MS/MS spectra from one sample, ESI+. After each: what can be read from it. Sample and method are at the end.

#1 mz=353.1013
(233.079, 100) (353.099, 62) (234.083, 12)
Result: C18H18NaO6+; most likely C18H18O6 as [M+Na]+. No structure assigned. This scan alone may not settle the call. Estimated probability 0.91. Elutes at 256 s.
Possible structures for C18H18O6 [M+Na]+ (probability): 4-(2-hydroxybenzoyl)oxybutyl 2-hydroxybenzoate, O=C(OCCCCOC(=O)c1ccccc1O)c1ccccc1O (in silico) (14%); 3-(2-hydroxybenzoyl)oxybutyl 2-hydroxybenzoate, CC(CCOC(=O)c1ccccc1O)OC(=O)c1ccccc1O (5%); something else (81%)

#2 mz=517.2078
(149.060, 100) [C9H9O2+] (150.063, 16) (193.087, 12) [C11H13O3+] (105.031, 11) (307.121, 9) (459.242, 6) (180.037, 6) (135.110, 5) (409.076, 5) (255.015, 5) (366.017, 5) (441.016, 4) (467.241, 4) (514.947, 4) (514.398, 4) (183.105, 4) (195.092, 4) (227.095, 4) (402.181, 4) (440.977, 4) (500.370, 4) (267.056, 4) (319.032, 4) (514.365, 4) (180.098, 3) (109.064, 3) (201.039, 3) (468.165, 3)
Result: Ion formula probably C27H33O10+. Class: Benzene and substituted derivatives. This scan alone may not settle the call. Estimated probability 0.86. Elutes at 262 s.
Possible structures for C27H32O10 [M+H]+ (probability): O=C(CCCC(=O)OCCOCCOC(=O)c1ccccc1)OCCOCCOC(=O)c1ccccc1 (in silico) (12%); CC(C)(C(=O)OCCOCCOC(=O)c1ccccc1)C(=O)OCCOCCOC(=O)c1ccccc1 (in silico) (3%); something else (85%)

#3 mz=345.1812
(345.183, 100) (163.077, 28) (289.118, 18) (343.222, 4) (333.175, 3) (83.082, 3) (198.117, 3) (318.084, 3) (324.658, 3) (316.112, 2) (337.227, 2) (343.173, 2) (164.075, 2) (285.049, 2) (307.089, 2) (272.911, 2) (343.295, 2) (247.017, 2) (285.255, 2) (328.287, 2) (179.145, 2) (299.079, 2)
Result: Ion formula probably C19H25N2O4+. This scan alone may not settle the call. Elutes at 264 s.

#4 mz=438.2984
(438.297, 100) [precursor] (266.285, 52) [C18H36N+ (C3H9O6P lost)] (284.294, 24) [C18H38NO+ (C3H7O5P lost)] (420.291, 23) (364.264, 13) (267.289, 7) (366.239, 6) [C17H37NO5P+ (C4H8O lost)] (395.250, 6) [C19H40O6P+ (C2H5N lost)] (223.177, 6) (286.990, 6) (142.028, 6) (275.198, 5) [C18H27O2+ (C3H18NO4P lost)] (293.127, 5) (186.147, 5) [C10H20NO2+] (239.271, 5) [C17H35+ (C4H10NO6P lost)] (308.079, 5) (405.326, 5) (161.094, 5) [C11H13O+] (266.232, 4) (375.854, 4) (375.153, 4) (419.320, 4) (155.014, 4) (219.205, 4) (286.025, 4) (309.023, 4) (371.194, 4) (423.372, 4)
Result: Ion formula probably C21H45NO6P+. Estimated probability 0.89. Elutes at 267 s.

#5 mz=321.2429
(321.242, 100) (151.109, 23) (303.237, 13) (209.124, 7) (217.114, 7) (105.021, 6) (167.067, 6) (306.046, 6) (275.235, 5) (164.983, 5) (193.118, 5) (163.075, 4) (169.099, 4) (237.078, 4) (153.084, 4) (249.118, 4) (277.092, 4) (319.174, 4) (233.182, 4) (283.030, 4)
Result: Ion formula probably C20H33O3+. Elutes at 268 s.

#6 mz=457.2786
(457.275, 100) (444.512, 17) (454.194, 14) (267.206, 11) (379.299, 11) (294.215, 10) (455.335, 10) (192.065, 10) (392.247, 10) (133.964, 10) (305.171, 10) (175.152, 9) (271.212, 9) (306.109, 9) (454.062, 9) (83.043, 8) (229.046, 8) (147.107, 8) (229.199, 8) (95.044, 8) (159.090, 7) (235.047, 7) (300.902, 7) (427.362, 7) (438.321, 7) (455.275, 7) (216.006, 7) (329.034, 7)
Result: Ion formula probably C22H42NaO8+. Another ion of the same compound would help confirm this. Elutes at 272 s.

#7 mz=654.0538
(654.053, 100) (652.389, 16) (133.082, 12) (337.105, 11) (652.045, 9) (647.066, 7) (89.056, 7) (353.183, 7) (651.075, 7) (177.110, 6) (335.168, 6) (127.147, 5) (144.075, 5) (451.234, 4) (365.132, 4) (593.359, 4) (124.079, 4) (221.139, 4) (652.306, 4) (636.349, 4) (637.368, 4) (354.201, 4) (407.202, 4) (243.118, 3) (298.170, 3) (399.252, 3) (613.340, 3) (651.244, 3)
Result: Fragments with one fitting formula: 144.075 C5H10N3O2+, 127.147 C9H19+. Elutes at 272 s.

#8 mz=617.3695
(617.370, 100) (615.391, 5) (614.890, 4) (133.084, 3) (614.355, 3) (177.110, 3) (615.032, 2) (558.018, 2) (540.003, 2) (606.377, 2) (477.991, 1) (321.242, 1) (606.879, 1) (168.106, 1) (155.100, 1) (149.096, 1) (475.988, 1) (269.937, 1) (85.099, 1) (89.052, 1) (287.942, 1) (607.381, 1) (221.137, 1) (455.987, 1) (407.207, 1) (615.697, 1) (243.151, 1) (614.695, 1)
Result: Ion formula probably C28H57O14+. This scan alone may not settle the call. Elutes at 279 s.

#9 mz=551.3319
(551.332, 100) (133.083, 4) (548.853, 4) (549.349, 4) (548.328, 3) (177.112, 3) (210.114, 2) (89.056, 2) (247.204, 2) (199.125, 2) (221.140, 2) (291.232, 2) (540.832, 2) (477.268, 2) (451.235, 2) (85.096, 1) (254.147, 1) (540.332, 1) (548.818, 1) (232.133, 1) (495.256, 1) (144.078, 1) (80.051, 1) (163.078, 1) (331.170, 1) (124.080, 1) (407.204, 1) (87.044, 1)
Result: Fragments with one fitting formula: 87.044 C4H7O2+, 80.051 C5H6N+. Elutes at 280 s.

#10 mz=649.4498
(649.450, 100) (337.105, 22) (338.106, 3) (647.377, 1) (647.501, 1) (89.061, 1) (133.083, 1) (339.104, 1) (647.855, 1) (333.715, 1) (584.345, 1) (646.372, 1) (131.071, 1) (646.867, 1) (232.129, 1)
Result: Ion formula probably C32H66NaO11+. Another ion of the same compound would help confirm this. Elutes at 280 s.

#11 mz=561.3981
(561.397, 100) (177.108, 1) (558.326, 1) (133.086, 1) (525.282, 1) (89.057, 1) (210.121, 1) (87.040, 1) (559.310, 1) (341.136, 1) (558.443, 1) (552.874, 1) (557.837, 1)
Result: Ion formula probably C28H58NaO9+. Elutes at 283 s.

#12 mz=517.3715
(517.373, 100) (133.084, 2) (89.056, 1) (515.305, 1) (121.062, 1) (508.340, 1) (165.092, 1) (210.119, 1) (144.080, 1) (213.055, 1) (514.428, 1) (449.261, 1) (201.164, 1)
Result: Ion formula probably C26H54NaO8+. This scan alone may not settle the call. Elutes at 284 s.

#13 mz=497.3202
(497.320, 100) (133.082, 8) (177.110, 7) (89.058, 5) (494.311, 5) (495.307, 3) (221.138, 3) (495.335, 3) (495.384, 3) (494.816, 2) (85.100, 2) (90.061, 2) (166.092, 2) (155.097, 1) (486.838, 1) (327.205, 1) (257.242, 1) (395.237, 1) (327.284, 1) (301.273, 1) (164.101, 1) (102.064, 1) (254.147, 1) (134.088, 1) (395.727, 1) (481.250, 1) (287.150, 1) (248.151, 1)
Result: Fragments with one fitting formula: 89.058 C4H9O2+, 85.100 C6H13+. Elutes at 285 s.

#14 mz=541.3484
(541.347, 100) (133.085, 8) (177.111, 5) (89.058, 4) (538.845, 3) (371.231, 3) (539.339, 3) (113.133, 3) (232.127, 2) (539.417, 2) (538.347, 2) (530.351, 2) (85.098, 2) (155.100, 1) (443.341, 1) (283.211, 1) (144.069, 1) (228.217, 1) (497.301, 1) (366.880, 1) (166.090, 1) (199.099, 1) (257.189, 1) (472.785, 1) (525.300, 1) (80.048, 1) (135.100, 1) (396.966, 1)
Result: Fragments with one fitting formula: 135.100 C6H15O3+, 113.133 C8H17+, 89.058 C4H9O2+. Elutes at 285 s.

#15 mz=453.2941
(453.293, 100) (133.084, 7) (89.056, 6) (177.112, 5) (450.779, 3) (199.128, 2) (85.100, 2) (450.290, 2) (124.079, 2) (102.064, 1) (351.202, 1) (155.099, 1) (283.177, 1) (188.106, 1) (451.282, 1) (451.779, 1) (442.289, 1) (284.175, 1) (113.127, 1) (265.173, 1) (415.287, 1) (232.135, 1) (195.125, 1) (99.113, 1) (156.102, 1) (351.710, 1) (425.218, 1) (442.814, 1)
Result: Fragments with one fitting formula: 85.100 C6H13+. Elutes at 287 s.

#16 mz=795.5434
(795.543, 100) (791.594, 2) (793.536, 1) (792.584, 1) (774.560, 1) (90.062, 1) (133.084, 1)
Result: Ion formula probably C39H80NaO14+. Another ion of the same compound would help confirm this. Elutes at 287 s.

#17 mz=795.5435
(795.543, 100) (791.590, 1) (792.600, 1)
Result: Ion formula probably C39H80NaO14+. Another ion of the same compound would help confirm this. Elutes at 288 s.

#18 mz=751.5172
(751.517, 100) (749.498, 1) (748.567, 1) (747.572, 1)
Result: Composition C37H76NaO13+; not identified further. Another ion of the same compound would help confirm this. Elutes at 288 s.

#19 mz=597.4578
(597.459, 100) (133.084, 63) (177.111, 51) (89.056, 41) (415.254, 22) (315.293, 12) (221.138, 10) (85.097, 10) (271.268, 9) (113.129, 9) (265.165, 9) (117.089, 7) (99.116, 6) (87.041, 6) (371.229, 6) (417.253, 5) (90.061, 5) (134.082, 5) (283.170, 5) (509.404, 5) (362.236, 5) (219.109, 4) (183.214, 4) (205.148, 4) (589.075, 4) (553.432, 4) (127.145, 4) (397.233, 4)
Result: C31H65O10+; most likely C31H64O10 as [M+H]+. No structure assigned. Elutes at 292 s.

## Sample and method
Sample origin: Homo sapiens
Mass spectrometer: maXis
Run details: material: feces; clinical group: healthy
Title: DrugMetabolism
